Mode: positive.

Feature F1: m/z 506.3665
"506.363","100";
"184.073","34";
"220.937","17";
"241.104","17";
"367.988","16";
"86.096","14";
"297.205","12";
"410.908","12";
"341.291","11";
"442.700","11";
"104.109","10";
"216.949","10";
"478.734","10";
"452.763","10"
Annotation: Composition C26H53NO6P+; not identified further. This scan alone may not settle the call. Elutes at 384 s.

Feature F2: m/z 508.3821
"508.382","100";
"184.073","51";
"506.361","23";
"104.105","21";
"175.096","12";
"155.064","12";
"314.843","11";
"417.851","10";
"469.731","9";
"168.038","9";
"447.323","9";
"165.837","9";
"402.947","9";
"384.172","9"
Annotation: Ion formula probably C26H55NO6P+. Elutes at 385 s.

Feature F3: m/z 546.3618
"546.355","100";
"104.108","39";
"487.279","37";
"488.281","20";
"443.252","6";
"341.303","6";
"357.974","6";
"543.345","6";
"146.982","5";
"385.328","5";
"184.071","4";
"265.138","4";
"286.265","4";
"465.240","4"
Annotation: A weak lead: LPC 18:0, C26H54NO7P, [M+Na]+. Elutes at 405 s.
Peak formulas, by exact mass: 546.355 = precursor; 488.281 = C22H44NNaO7P+ loss of C4H10; 487.279 = C23H45NaO7P+ loss of C3H9N; 443.252 = C21H41NaO6P+ loss of C5H13NO; 341.303 = C21H41O3+; 146.982 = C2H5NaO4P+; 104.108 = C5H14NO+

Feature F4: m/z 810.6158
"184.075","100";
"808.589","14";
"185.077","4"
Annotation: Ion formula probably C46H85NO8P+. Elutes at 405 s.

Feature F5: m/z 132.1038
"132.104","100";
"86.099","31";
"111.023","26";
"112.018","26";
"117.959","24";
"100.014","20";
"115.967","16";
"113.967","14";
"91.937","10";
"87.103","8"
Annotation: Composition C6H14NO2+; not identified further. This scan alone may not settle the call. Elutes at 407 s.

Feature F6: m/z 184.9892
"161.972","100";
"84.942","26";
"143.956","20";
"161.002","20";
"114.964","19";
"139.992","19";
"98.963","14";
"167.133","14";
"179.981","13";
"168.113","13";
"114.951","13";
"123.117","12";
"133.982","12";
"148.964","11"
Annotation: Likely inorganic or metal-containing ion. This scan alone may not settle the call. Elutes at 412 s.

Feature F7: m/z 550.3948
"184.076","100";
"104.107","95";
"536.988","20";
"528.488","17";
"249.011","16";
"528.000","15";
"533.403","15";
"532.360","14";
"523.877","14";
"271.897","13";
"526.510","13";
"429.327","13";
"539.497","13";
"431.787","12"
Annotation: Ion formula probably C28H57NO7P+. Elutes at 413 s.
Peak formulas, by exact mass: 184.076 = C12H10NO+; 104.107 = C5H14NO+

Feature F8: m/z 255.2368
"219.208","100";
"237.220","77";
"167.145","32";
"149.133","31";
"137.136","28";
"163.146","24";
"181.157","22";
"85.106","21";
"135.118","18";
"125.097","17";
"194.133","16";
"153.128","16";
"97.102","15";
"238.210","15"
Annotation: Mass differences fit NH3 to 238.210. No confident formula. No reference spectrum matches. Elutes at 415 s.

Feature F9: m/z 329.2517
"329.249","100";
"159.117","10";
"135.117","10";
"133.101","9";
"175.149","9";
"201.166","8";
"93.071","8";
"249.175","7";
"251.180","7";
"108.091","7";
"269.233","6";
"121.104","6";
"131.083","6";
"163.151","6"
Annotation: Ion formula probably C22H33O2+. Elutes at 416 s.

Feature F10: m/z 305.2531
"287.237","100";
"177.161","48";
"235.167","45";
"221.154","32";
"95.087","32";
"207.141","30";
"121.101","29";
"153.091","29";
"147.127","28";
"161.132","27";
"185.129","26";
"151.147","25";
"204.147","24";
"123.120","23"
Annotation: Small ions: 95.087 C7H11+. No confident formula. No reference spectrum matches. Elutes at 421 s.

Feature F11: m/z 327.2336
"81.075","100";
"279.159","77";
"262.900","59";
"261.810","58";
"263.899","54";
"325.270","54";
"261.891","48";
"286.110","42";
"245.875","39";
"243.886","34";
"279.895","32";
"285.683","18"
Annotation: Composition C20H32NaO2+; not identified further. Another ion of the same compound would help confirm this. Elutes at 422 s.

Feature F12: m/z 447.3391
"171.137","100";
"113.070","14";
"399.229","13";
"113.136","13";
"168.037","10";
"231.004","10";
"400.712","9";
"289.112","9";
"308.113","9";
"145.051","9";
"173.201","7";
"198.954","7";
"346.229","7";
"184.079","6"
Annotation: Ion formula probably C24H47O7+. This scan alone may not settle the call. Elutes at 422 s.

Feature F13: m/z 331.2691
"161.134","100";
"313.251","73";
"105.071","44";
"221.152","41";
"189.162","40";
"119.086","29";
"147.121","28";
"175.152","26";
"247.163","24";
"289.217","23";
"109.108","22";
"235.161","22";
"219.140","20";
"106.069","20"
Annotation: Ion formula probably C22H35O2+. This scan alone may not settle the call. Elutes at 427 s.

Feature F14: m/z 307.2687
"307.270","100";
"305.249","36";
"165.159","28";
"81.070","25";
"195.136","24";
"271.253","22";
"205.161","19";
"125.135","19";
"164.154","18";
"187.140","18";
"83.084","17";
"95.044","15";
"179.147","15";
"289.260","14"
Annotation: Mass differences fit H2O to 289.260. Small ions: 83.084 C6H11+. No confident formula. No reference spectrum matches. Elutes at 437 s.

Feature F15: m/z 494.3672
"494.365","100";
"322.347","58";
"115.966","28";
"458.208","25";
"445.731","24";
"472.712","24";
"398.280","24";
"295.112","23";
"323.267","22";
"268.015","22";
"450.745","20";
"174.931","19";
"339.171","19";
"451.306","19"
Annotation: Composition C25H53NO6P+; not identified further. This scan alone may not settle the call. Elutes at 439 s.

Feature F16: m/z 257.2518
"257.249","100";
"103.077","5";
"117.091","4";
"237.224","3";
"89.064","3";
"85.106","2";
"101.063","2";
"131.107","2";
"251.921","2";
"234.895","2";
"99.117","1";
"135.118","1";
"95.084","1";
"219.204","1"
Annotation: Ion formula probably C16H33O2+. Elutes at 444 s.

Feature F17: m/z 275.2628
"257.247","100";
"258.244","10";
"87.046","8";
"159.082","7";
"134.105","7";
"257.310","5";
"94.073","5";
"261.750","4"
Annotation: Ranked ion formulas (unconfirmed): C16H35O3+ (score 0.16, explains 42%). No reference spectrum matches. Elutes at 444 s.

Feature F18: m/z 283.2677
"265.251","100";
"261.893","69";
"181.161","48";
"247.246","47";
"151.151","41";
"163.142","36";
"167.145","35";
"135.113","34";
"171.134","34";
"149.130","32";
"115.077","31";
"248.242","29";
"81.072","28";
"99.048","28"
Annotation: Composition C18H35O2+; not identified further. This scan alone may not settle the call. Much of the strong signal is not assigned to this ion. Elutes at 448 s.

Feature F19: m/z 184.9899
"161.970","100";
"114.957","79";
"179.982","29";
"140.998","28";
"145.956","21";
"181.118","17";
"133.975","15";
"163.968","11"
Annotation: Likely inorganic or metal-containing ion. Elutes at 461 s.

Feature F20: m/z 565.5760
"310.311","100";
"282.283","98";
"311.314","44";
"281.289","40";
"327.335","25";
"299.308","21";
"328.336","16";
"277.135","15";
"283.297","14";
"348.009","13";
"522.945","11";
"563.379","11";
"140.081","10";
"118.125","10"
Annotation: [M+H]+ of C36H72N2O2; a weak lead is N-[2-(hexadecanoylamino)ethyl]octadecanamide, CCCCCCCCCCCCCCCCCC(=O)NCCNC(=O)CCCCCCCCCCCCCCC or something close to it. This scan alone may not settle the call. Elutes at 462 s.
Peak formulas, by exact mass: 327.335 = C20H43N2O+; 310.311 = C20H40NO+; 299.308 = C18H39N2O+; 282.283 = C18H36NO+
Chance of each structure for C36H72N2O2 [M+H]+: N-[2-(hexadecanoylamino)ethyl]octadecanamide, CCCCCCCCCCCCCCCCCC(=O)NCCNC(=O)CCCCCCCCCCCCCCC, p=0.68; none of these, p=0.32

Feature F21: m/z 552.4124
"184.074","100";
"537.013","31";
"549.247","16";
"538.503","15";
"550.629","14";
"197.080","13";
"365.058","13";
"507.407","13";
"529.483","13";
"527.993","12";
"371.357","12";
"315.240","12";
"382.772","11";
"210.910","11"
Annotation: Ion formula probably C28H59NO7P+. This scan alone may not settle the call. Elutes at 465 s.

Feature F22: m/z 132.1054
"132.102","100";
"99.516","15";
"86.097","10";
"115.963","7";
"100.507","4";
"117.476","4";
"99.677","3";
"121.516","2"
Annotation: C6H14NO2+; most likely C6H13NO2 as [M+H]+. No structure assigned. Elutes at 474 s.

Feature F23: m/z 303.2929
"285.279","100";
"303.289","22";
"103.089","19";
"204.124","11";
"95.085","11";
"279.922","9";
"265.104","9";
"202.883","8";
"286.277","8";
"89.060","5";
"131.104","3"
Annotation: Mass differences fit H2O to 285.279. Ranked ion formulas (unconfirmed): C18H39O3+ (score 0.70, explains 43%). If right, neutral C18H38O3, [M+H]+. Assuming C18H39O3+: fragments: 285.279 C18H37O2+, 95.085 C7H11+. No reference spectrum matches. Elutes at 477 s.

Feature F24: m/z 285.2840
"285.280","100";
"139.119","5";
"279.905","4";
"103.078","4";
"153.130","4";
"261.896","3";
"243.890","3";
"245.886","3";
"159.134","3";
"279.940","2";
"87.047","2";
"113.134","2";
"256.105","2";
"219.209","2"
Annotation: No confident formula. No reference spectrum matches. Elutes at 477 s.

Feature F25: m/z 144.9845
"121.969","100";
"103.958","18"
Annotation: Ion formula probably C5H2N2NaS+. This scan alone may not settle the call. Much of the strong signal is not assigned to this ion. Elutes at 481 s.

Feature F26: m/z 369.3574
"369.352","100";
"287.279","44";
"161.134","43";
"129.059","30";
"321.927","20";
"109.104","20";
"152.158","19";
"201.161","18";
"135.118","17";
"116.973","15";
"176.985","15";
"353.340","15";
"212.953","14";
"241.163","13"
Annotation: Small ions: 161.134 C12H17+. No confident formula. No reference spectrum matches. Elutes at 483 s.

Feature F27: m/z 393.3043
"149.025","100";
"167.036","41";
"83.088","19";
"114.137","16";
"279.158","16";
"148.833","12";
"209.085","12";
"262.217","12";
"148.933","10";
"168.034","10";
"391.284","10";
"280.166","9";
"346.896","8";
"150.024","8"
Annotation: Ion formula probably C22H42NaO4+. This scan alone may not settle the call. Elutes at 484 s.

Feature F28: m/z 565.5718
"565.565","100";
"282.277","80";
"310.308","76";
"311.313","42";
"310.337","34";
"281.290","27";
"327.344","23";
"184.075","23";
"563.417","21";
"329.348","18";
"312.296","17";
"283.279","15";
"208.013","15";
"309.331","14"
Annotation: Composition C36H73N2O2+; not identified further. This scan alone may not settle the call. Elutes at 486 s.

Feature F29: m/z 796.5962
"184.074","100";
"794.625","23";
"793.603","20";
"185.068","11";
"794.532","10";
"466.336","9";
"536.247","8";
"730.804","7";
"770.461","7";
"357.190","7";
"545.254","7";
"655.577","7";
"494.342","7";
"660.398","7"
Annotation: Ion formula probably C45H83NO8P+. This scan alone may not settle the call. Elutes at 497 s.
Peak formulas, by exact mass: 494.342 = C28H49NO4P+; 184.074 = C5H15NO4P+

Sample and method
Organism: Homo sapiens
Mass spectrometer: maXis
Preparation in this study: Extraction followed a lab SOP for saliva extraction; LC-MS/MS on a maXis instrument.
Study design: Cultures of human cells and their media were analysed by LC-MS on a maXis instrument.
Sample metadata: material: cell culture; method: maXis
Study: Human cell cultures
MassIVE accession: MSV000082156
